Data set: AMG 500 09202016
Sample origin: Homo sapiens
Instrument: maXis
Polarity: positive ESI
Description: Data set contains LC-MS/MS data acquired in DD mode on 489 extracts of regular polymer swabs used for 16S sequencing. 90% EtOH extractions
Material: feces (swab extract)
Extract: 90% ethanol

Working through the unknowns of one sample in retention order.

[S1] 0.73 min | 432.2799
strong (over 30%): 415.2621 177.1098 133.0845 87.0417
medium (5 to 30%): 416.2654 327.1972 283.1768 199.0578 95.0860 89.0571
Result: Ion formula probably C18H42NO10+. This scan alone may not settle the call. Much of the strong signal is not assigned to this ion.

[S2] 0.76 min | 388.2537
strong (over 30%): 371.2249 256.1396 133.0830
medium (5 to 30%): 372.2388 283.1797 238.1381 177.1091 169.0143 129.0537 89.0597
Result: Ion formula probably C16H38NO9+.

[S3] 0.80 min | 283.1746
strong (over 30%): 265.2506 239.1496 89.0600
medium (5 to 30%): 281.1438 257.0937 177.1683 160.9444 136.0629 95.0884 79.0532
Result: Ion formula probably C12H27O7+. This scan alone may not settle the call. Much of the strong signal is not assigned to this ion.

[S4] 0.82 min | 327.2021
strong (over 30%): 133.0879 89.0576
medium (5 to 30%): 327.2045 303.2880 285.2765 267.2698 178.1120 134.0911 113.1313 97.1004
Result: Composition C14H31O8+; not identified further. This scan alone may not settle the call. Much of the strong signal is not assigned to this ion.

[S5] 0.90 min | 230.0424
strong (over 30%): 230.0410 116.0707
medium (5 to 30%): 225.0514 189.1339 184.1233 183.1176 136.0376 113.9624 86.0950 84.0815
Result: Ion formula probably C10H9NNaO4+. Another ion of the same compound would help confirm this.

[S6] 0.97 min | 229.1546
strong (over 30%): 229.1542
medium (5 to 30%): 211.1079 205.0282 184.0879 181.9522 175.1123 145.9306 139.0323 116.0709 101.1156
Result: Composition C11H21N2O3+; not identified further. This scan alone may not settle the call. Much of the strong signal is not assigned to this ion.

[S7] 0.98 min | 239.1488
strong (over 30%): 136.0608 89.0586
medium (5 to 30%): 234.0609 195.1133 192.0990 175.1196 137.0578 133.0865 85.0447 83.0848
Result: Composition C10H23O6+; not identified further. This scan alone may not settle the call. Much of the strong signal is not assigned to this ion.

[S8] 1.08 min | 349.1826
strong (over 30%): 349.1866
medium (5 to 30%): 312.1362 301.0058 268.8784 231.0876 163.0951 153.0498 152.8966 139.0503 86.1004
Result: By mass alone: 139.0503 C6H7N2O2+. No formula scored well. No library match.

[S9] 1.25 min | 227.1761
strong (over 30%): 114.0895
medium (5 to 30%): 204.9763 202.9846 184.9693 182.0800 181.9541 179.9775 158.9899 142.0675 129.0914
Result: Ion formula probably C12H23N2O2+. This scan alone may not settle the call. Much of the strong signal is not assigned to this ion.

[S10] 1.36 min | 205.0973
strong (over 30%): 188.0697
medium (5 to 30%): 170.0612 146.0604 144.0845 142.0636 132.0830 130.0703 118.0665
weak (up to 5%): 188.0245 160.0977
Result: [M+H]+ of C11H12N2O2, probably Tryptophan, NC(Cc1c[nH]c2ccccc12)C(=O)O. Likely class: Indoles and derivatives. This scan alone may not settle the call.
Structure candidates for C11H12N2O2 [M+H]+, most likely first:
  Tryptophan, NC(Cc1c[nH]c2ccccc12)C(=O)O 84%
  something else 16%
Peak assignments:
  146.0604 = C9H8NO+
  188.0697 = C11H10NO2+

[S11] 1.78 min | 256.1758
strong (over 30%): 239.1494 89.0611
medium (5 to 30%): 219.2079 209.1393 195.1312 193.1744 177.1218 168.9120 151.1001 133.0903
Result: Ion formula probably C10H26NO6+. Another ion of the same compound would help confirm this.

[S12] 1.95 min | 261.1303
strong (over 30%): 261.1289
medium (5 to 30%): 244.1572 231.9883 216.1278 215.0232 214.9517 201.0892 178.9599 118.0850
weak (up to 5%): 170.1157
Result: Ion formula probably C10H22NaO6+. Another ion of the same compound would help confirm this.

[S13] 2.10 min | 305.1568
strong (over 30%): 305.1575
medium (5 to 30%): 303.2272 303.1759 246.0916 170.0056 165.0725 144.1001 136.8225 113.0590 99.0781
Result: Ion formula probably C12H26NaO7+. Another ion of the same compound would help confirm this.

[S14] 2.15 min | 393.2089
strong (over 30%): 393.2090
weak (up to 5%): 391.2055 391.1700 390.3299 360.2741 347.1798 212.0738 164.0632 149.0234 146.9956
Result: Ion formula probably C16H34NaO9+. Another ion of the same compound would help confirm this.

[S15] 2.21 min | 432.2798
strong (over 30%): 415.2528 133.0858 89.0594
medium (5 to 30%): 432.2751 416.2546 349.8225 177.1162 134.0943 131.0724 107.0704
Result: Ion formula probably C18H42NO10+.
Peak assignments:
  89.0594 = C4H9O2+
  107.0704 = C4H11O3+
  131.0724 = C9H9N+•
  133.0858 = C6H13O3+
  415.2528 = C18H39O10+
  432.2751 = C18H42NO10+ precursor
